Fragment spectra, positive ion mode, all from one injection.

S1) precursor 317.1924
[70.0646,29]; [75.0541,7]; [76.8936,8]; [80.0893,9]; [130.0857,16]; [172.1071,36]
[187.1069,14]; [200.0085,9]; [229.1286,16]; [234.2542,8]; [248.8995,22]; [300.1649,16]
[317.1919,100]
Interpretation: Likely formula C12H24N6O4 ([M+H]+, ion C12H25N6O4+). A better scan would help confirm this. RT = 636 s CE 35.
Fragment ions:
  70.0646 C4H8N+
  75.0541 C2H7N2O+
  130.0857 C6H12NO2+
  172.1071 C7H14N3O2+
  187.1069 C8H15N2O3+
  229.1286 C9H17N4O3+ (C3H8N2O lost)
  300.1649 C12H22N5O4+ (NH3 lost)
  317.1919 C12H25N6O4+ (precursor)

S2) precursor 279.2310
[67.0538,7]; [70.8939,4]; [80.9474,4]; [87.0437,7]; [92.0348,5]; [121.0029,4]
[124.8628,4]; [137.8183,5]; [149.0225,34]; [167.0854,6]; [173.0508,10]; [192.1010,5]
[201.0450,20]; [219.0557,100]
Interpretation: Tentative composition C18H31O2+. This ion alone may not settle the call. The spectrum may be mixed. RT = 637 s CE 35.

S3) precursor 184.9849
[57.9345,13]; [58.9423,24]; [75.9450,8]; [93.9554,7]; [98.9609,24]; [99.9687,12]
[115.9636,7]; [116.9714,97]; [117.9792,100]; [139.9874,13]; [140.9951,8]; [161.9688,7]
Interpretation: Reads as inorganic or metal-containing ion. RT = 635 s CE 35.

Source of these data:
Organism: Homo sapiens
MS platform: Obitrap ID-X Tribrid
Clinical group: deceased body donor
Method: HILIC, positive ESI, metabolomics
Decomposition stage: Skeletonised
Time: 790 days post-mortem
Material: tibial bone
Title: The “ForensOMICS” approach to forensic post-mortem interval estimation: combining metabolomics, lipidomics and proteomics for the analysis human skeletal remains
